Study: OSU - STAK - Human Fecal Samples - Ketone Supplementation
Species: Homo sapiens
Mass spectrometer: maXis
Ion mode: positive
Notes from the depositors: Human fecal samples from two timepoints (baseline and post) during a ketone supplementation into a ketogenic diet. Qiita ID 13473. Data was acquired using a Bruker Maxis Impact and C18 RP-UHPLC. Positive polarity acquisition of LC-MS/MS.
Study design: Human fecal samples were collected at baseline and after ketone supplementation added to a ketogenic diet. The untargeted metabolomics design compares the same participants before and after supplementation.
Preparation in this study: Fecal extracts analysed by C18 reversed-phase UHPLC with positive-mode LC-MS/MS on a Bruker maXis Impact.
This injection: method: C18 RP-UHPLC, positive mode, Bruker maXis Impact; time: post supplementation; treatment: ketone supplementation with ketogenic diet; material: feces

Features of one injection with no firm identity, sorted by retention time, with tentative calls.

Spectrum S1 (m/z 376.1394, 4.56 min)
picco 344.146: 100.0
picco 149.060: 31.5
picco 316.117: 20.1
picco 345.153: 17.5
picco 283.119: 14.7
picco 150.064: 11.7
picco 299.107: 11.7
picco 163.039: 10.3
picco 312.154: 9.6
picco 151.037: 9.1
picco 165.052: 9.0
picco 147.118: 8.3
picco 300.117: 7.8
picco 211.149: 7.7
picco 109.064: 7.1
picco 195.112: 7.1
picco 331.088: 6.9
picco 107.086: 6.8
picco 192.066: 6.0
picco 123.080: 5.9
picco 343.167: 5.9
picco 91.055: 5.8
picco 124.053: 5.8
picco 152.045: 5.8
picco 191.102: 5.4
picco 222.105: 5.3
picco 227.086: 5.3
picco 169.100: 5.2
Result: Fragments with one fitting formula: 152.045 C6H6N3O2+, 123.080 C8H11O+, 107.086 C8H11+, 91.055 C7H7+.

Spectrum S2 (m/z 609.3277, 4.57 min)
picco 180.101: 100.0 C10H14NO2+
picco 303.169: 37.5 C17H23N2O3+
picco 484.245: 11.2
picco 181.105: 9.0
picco 182.080: 7.5
picco 304.172: 7.4
picco 124.076: 6.4 C7H10NO+
picco 485.247: 3.1
picco 287.138: 3.0
picco 164.070: 2.8
picco 317.148: 2.4
picco 305.178: 1.7
picco 347.160: 1.2
picco 361.177: 1.2
picco 166.084: 1.1
picco 571.326: 1.1
Result: Ion C33H45N4O7+, likely [M+H]+ of C33H44N4O7; structure open. Likely class: Tetrapyrroles and derivatives.
Ranked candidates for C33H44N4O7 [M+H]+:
CCC1=C(C)C(Cc2[nH]c(Cc3[nH]c(CC4NC(=O)C(C)=C4CCO)c(C)c3CCC(=O)O)c(CCC(=O)O)c2C)NC1=O, p=30%
CC=C1C(=O)NC(Cc2[nH]c(Cc3[nH]c(=CC4NC(=O)C(C)C4CC)c(=CO)c3CCC(=O)O)c(CCC(=O)O)c2C)C1C, p=4%
CCC1C(=O)NC(Cc2[nH]c(Cc3[nH]c(C=C4NC(=O)C(C)C4CC)c(C)c3CCC(=O)O)c(CCC(=O)O)c2C)C1=CO, p=4%
something else, p=62%

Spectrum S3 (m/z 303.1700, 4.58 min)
picco 180.101: 100.0 C10H14NO2+
picco 120.081: 11.4 C8H10N+
picco 136.076: 10.5 C8H10NO+
picco 138.090: 9.3 C8H12NO+
picco 164.072: 7.7
picco 243.147: 7.1
picco 124.076: 6.6 C7H10NO+
picco 181.102: 6.3
picco 121.089: 6.0
picco 162.090: 4.8
picco 95.090: 4.2
picco 109.065: 4.2 C7H9O+
picco 96.081: 4.1 C6H10N+
picco 134.093: 3.9
picco 107.054: 3.8
picco 255.153: 3.7
picco 303.166: 3.6 C17H23N2O3+ precursor
picco 163.090: 3.5
picco 113.059: 3.1
Result: Best ion formula, uncertain: C17H23N2O3+.

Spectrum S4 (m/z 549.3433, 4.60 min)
picco 299.174: 100.0 C18H23N2O2+
picco 300.181: 88.6 C18H24N2O2+•
picco 549.344: 22.7 C32H45N4O4+ precursor
picco 425.267: 21.1 C27H37O4+
picco 301.185: 17.3
picco 424.259: 12.9 C25H34N3O3+
picco 547.325: 9.0
picco 217.063: 9.0 C16H9O+
picco 426.270: 7.4
picco 423.250: 4.6
picco 422.243: 3.3
picco 180.102: 3.0
picco 452.357: 2.3
picco 219.079: 2.2
picco 302.187: 2.2
picco 218.065: 2.0
picco 298.161: 1.6
picco 170.081: 1.6
picco 123.041: 1.1
picco 285.156: 1.1
picco 166.086: 1.0
picco 124.076: 1.0
Result: Ion C32H45N4O4+, likely [M+H]+ of C32H44N4O4; structure open. Likely class: Tetrapyrroles and derivatives. A better scan would help confirm this.

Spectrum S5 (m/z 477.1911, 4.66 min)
picco 311.149: 100.0
picco 449.196: 92.8 C20H29N6O4S+ loss of CO
picco 477.191: 67.9 C21H29N6O5S+ precursor
picco 283.119: 61.0
picco 459.181: 31.6 C21H27N6O4S+ loss of H2O
picco 450.201: 20.4
picco 418.154: 15.5 C19H24N5O4S+ loss of C2H5NO
picco 312.150: 15.1
picco 299.107: 11.7 C14H15N6S+
picco 284.121: 10.6
picco 392.139: 10.5 C17H22N5O4S+ loss of C4H7NO
picco 85.077: 9.4
picco 460.189: 9.1
picco 282.109: 8.6
picco 313.157: 8.3 C15H25N2O3S+
picco 435.183: 6.5
picco 393.124: 6.3
picco 451.189: 5.4
picco 195.087: 5.3 C8H11N4O2+
picco 166.088: 4.8
picco 377.133: 4.5 C19H17N6O3+
picco 285.133: 4.4
picco 327.148: 4.3 C14H23N4O3S+
picco 184.074: 4.2
picco 123.040: 3.8
picco 419.164: 3.8
picco 86.061: 3.7
picco 227.108: 3.6
Result: Ion C21H29N6O5S+, likely [M+H]+ of C21H28N6O5S; structure open.
Ranked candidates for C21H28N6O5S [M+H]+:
CCCc1nc(C)c2c(=O)[nH]c(-c3cc(S(=O)(=O)NCCNC(C)=O)ccc3OCC)nn12 (in silico), p=20%
something else, p=80%

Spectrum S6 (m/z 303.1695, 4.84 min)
picco 243.148: 100.0 C15H19N2O+ loss of C2H4O2
picco 303.169: 23.5 C17H23N2O3+ precursor
picco 215.117: 21.3 C13H15N2O+ loss of C4H8O2
picco 244.151: 16.4
picco 230.140: 15.6 C14H18N2O+•
picco 228.124: 11.5 C14H16N2O+•
picco 166.086: 10.4 C9H12NO2+
picco 229.132: 9.5 C14H17N2O+ loss of C3H6O2
picco 148.075: 8.0 C9H10NO+
picco 124.075: 7.5 C7H10NO+
picco 214.109: 6.1
picco 226.121: 6.0 C15H16NO+ loss of C2H7NO2
picco 215.153: 5.6 C14H19N2+ loss of C3H4O3
picco 227.118: 4.8 C14H15N2O+ loss of C3H8O2
picco 180.101: 4.5 C10H14NO2+
picco 274.130: 4.2
picco 231.145: 4.1
picco 198.127: 3.3
picco 288.146: 3.1
picco 120.081: 3.1
picco 174.090: 3.0
picco 213.102: 3.0
picco 216.121: 2.9
picco 202.121: 2.9
picco 123.044: 2.7
picco 199.086: 2.6
picco 187.122: 2.5
picco 285.158: 2.5
Result: [M+H]+ of C17H22N2O3; a weak lead is CCC1=C(C)C(=O)NC1=Cc1[nH]c(C)c(CCC(=O)O)c1C or something close to it. Likely class: Tetrapyrroles and derivatives.
Ranked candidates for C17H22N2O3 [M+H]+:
CCC1=C(C)C(=O)NC1=Cc1[nH]c(C)c(CCC(=O)O)c1C, p=20%
CCC1=C(CC)C(=Cc2[nH]cc(CCC(=O)O)c2C)NC1=O, p=4%
CCC1=C(C)C(=O)NC1=Cc1cc(C)c(CCCC(=O)O)[nH]1, p=3%
something else, p=73%

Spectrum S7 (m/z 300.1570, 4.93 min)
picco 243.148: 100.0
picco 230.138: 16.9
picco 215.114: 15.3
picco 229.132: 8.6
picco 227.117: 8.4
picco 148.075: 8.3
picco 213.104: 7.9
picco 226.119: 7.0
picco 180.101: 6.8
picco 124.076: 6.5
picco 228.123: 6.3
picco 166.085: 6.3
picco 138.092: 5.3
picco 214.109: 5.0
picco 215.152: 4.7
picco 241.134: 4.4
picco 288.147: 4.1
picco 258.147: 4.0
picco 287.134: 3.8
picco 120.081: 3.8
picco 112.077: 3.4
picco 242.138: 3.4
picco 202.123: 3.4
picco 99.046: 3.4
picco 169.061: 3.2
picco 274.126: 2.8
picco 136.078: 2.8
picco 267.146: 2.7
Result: Reads as calcium adduct ion (CaC12H26N3O3+).

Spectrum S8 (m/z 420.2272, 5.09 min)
picco 295.143: 100.0 C18H19N2O2+
picco 166.085: 26.3 C9H12NO2+
picco 296.145: 20.6
picco 130.065: 13.4 C9H8N+
picco 180.101: 7.3 C10H14NO2+
picco 124.040: 6.2 C6H6NO2+
picco 280.121: 2.6
picco 297.150: 2.2
picco 167.089: 2.0
picco 277.133: 1.8
picco 235.121: 1.7
picco 164.070: 1.6
picco 131.068: 1.4
picco 303.169: 1.3
picco 222.113: 1.3
picco 294.136: 1.2
picco 181.105: 1.2
picco 124.077: 1.2
picco 249.140: 1.2
Result: Best ion formula, uncertain: C25H30N3O3+.

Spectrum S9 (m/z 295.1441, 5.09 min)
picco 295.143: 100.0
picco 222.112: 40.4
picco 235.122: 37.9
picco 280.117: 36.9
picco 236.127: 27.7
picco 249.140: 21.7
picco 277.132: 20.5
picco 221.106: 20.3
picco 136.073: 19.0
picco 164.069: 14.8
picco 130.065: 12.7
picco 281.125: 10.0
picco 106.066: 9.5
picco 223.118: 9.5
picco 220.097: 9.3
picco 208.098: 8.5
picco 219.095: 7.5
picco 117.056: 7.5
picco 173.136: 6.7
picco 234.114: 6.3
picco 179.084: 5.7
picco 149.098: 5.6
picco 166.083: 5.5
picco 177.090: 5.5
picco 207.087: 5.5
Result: Neutral losses: CH2O2 to 249.140. Fragments with one fitting formula: 130.065 C9H8N+.

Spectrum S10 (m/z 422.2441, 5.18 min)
picco 130.065: 100.0 C9H8N+
picco 295.144: 78.9 C18H19N2O2+
picco 299.140: 37.9 C17H19N2O3+
picco 180.102: 37.8 C10H14NO2+
picco 168.102: 35.5 C9H14NO2+
picco 166.086: 27.8 C9H12NO2+
picco 296.145: 20.6
picco 124.039: 13.7 C6H6NO2+
picco 281.132: 9.1 C22H17+
picco 131.069: 8.7
picco 99.045: 8.5 C5H7O2+
picco 300.138: 8.0
picco 239.113: 6.3
picco 385.310: 6.1
picco 235.123: 6.0 C16H15N2+
picco 293.183: 5.8
picco 386.311: 5.5
picco 108.081: 5.0 C7H10N+
picco 183.116: 5.0 C14H15+
picco 227.181: 4.9
picco 181.104: 4.8
picco 107.090: 4.6
picco 199.147: 4.2 C15H19+
picco 367.304: 4.0
picco 240.122: 4.0
picco 124.076: 3.9
picco 282.134: 3.9
picco 175.150: 3.8
Result: Best ion formula, uncertain: C25H32N3O3+.

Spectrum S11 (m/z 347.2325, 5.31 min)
picco 347.231: 100.0 C20H31N2O3+ precursor
picco 175.087: 41.1 C10H11N2O+
picco 149.069: 27.7
picco 221.092: 27.3 C11H13N2O3+
picco 180.100: 18.4
picco 218.082: 17.4
picco 287.213: 14.2 C18H27N2O+ loss of C2H4O2
picco 158.060: 11.8 C10H8NO+
picco 270.184: 11.0 C18H24NO+ loss of C2H7NO2
picco 159.065: 10.2
picco 244.204: 9.6 C17H26N+
picco 192.062: 8.8
picco 123.055: 7.4 C6H7N2O+
picco 329.219: 7.2
picco 256.261: 7.1
picco 176.088: 7.0
picco 124.076: 6.4 C7H10NO+
picco 284.201: 6.3 C19H26NO+ loss of CH5NO2
picco 172.075: 6.2 C11H10NO+
picco 108.070: 6.2
picco 187.091: 6.2
picco 150.054: 6.1 C8H8NO2+
picco 136.063: 5.4 C7H8N2O+•
picco 330.209: 5.4
picco 113.058: 4.7
picco 209.089: 4.6
picco 144.077: 4.4
picco 169.082: 4.4
Result: Ion C20H31N2O3+, likely [M+H]+ of C20H30N2O3; structure open.

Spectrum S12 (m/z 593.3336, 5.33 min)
picco 180.101: 100.0 C10H14NO2+
picco 303.169: 52.6 C17H23N2O3+
picco 181.104: 11.4
picco 343.164: 11.2 C19H23N2O4+
picco 304.173: 9.3
picco 344.171: 7.8
picco 468.249: 7.3 C26H34N3O5+
picco 124.076: 6.1 C7H10NO+
picco 470.263: 2.8
picco 345.177: 2.5
picco 469.253: 2.3
picco 305.181: 1.6
picco 164.070: 1.2
Result: [M+H]+ of C33H44N4O6; best candidate, uncertain: Urobilinogen, CCC1=C(C)C(Cc2[nH]c(Cc3[nH]c(CC4NC(=O)C(C)=C4CC)c(C)c3CCC(=O)O)c(CCC(=O)O)c2C)NC1=O. Likely class: Tetrapyrroles and derivatives.
Ranked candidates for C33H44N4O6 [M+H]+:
Urobilinogen, CCC1=C(C)C(Cc2[nH]c(Cc3[nH]c(CC4NC(=O)C(C)=C4CC)c(C)c3CCC(=O)O)c(CCC(=O)O)c2C)NC1=O, p=65%
CCC1=C(C)C(Cc2[nH]c(Cc3[nH]c(CC4NC(=O)C(CC)=C4C)c(C)c3CCC(=O)O)c(CCC(=O)O)c2C)NC1=O, p=6%
something else, p=29%

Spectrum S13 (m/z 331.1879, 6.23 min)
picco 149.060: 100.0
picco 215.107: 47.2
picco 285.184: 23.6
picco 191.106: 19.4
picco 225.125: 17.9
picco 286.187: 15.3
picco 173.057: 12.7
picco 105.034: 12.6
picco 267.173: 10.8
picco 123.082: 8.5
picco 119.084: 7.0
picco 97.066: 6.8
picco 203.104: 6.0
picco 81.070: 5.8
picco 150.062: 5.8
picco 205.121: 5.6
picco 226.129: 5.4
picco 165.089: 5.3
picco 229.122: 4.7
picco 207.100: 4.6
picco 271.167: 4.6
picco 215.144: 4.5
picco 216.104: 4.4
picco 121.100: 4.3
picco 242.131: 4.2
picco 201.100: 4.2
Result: The ion is C20H27O4+. A better scan would help confirm this.

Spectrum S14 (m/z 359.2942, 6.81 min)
picco 149.132: 100.0 C11H17+
picco 135.116: 99.6 C10H15+
picco 121.101: 85.2 C9H13+
picco 95.087: 69.1
picco 163.149: 58.6 C12H19+
picco 107.086: 52.6 C8H11+
picco 359.293: 50.1 C24H39O2+ precursor
picco 109.101: 40.4 C8H13+
picco 81.072: 34.7
picco 195.136: 34.3 C12H19O2+
picco 123.117: 33.5 C9H15+
picco 147.118: 32.5
picco 161.132: 29.8 C12H17+
picco 93.071: 28.7
picco 177.164: 27.7 C13H21+
picco 133.101: 27.1 C10H13+
picco 175.146: 25.8
picco 189.164: 23.6 C14H21+
picco 249.184: 22.7 C16H25O2+
picco 203.179: 20.9 C15H23+
picco 209.153: 20.3 C13H21O2+
picco 149.095: 19.8 C10H13O+
picco 323.275: 19.8
picco 181.124: 19.1
picco 163.110: 19.1
picco 193.124: 19.0
picco 151.111: 15.6 C10H15O+
picco 177.125: 14.7
Result: [M+H-H2O]+ of C24H40O3; best candidate, uncertain: Lithocholic acid, CC(CCC(=O)O)C1CCC2C3CCC4CC(O)CCC4(C)C3CCC12C. Likely class: Steroids and steroid derivatives.
Ranked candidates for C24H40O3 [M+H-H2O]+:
Lithocholic acid, CC(CCC(=O)O)C1CCC2C3CCC4CC(O)CCC4(C)C3CCC12C, p=59%
CC(CCC(=O)O)C1CCC2C3CCC4CCCC(O)C4(C)C3CCC12C, p=4%
7alpha-Hydroxy-5beta-cholan-24-oic Acid, CC(CCC(=O)O)C1CCC2C3C(O)CC4CCCCC4(C)C3CCC12C, p=3%
something else, p=34%

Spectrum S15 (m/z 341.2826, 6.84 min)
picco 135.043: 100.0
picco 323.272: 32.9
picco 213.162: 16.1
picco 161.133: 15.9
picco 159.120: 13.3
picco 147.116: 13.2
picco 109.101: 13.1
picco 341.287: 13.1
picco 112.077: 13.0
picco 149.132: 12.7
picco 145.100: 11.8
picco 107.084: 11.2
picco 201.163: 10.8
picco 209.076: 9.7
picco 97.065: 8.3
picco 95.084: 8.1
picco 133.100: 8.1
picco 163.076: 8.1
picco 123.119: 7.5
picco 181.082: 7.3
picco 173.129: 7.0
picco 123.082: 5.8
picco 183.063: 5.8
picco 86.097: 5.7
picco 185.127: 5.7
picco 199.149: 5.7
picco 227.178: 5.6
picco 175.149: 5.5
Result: The ion is C24H37O+. A better scan would help confirm this.

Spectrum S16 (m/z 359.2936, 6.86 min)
picco 135.116: 100.0 C10H15+
picco 149.132: 93.8 C11H17+
picco 121.101: 77.6 C9H13+
picco 107.086: 73.0 C8H11+
picco 109.101: 71.6 C8H13+
picco 95.086: 61.9
picco 163.147: 52.5 C12H19+
picco 81.072: 42.1
picco 359.295: 37.2 C24H39O2+ precursor
picco 177.161: 31.9
picco 195.138: 29.8 C12H19O2+
picco 133.101: 26.7 C10H13+
picco 123.118: 26.6
picco 147.115: 26.1
picco 249.186: 24.5
picco 161.131: 23.5 C12H17+
picco 189.163: 23.1 C14H21+
picco 93.071: 22.2 C7H9+
picco 150.135: 18.4
picco 263.199: 16.6 C17H27O2+ loss of C7H12
picco 203.177: 16.3
picco 119.085: 15.6 C9H11+
picco 167.105: 14.9
picco 175.147: 14.6 C13H19+
picco 201.162: 14.5 C15H21+
picco 209.154: 14.5 C13H21O2+
picco 151.111: 14.2 C10H15O+
picco 173.132: 13.5 C13H17+
Result: [M+H-H2O]+ of C24H40O3; best candidate, uncertain: Lithocholic acid, CC(CCC(=O)O)C1CCC2C3CCC4CC(O)CCC4(C)C3CCC12C. Likely class: Steroids and steroid derivatives.
Ranked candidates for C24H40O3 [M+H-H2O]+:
Lithocholic acid, CC(CCC(=O)O)C1CCC2C3CCC4CC(O)CCC4(C)C3CCC12C, p=60%
CC(CCC(=O)O)C1CCC2C3CCC4CCCC(O)C4(C)C3CCC12C, p=4%
7alpha-Hydroxy-5beta-cholan-24-oic Acid, CC(CCC(=O)O)C1CCC2C3C(O)CC4CCCCC4(C)C3CCC12C, p=3%
something else, p=33%

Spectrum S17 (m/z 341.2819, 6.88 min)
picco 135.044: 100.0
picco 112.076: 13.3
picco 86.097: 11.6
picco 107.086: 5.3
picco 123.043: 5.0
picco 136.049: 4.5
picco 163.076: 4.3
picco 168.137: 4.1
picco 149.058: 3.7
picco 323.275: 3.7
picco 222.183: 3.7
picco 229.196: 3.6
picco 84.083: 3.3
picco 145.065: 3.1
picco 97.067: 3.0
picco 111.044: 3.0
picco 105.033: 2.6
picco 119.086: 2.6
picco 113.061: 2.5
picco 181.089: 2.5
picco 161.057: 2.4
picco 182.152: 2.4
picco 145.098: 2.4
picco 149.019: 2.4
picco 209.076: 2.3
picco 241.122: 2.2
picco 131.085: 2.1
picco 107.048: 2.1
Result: Fragments with one fitting formula: 112.076 C6H10NO+, 107.086 C8H11+.

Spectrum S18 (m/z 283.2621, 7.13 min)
picco 135.116: 100.0 C10H15+
picco 121.101: 95.8 C9H13+
picco 107.086: 86.9 C8H11+
picco 93.071: 75.9
picco 95.086: 75.4
picco 149.132: 74.0 C11H17+
picco 83.087: 73.9
picco 97.102: 62.3
picco 81.072: 56.2
picco 97.066: 55.0
picco 109.102: 49.0 C8H13+
picco 69.073: 42.1
picco 139.112: 38.2 C9H15O+
picco 111.081: 36.9 C7H11O+
picco 125.096: 35.8 C8H13O+
picco 79.056: 34.4
picco 163.148: 33.3
picco 153.127: 26.5 C10H17O+
picco 111.117: 24.1 C8H15+
picco 177.163: 20.6
picco 247.241: 14.7 C18H31+ loss of 2 H2O
picco 167.143: 14.5 C11H19O+
picco 85.103: 13.9
picco 123.117: 13.5 C9H15+
picco 83.051: 13.2
picco 281.246: 12.9
picco 191.179: 11.6
picco 67.057: 11.1
Result: Ion C18H35O2+, likely [M+H]+ of C18H34O2; structure open. Likely class: Fatty Acyls.

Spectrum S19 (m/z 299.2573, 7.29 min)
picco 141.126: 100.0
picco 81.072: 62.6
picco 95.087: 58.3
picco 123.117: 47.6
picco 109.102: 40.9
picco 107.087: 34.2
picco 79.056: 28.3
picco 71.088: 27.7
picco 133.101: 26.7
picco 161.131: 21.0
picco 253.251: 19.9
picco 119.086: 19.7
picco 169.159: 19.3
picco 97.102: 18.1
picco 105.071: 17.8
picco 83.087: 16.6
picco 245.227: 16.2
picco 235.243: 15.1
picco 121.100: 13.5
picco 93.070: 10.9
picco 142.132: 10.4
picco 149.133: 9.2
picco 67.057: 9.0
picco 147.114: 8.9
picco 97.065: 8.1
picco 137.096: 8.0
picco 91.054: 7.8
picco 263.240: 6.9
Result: Neutral losses: CH2O2 to 253.251, 3 H2O to 245.227. Fragments with one fitting formula: 169.159 C11H21O+, 123.117 C9H15+, 97.065 C6H9O+, 93.070 C7H9+, 91.054 C7H7+.
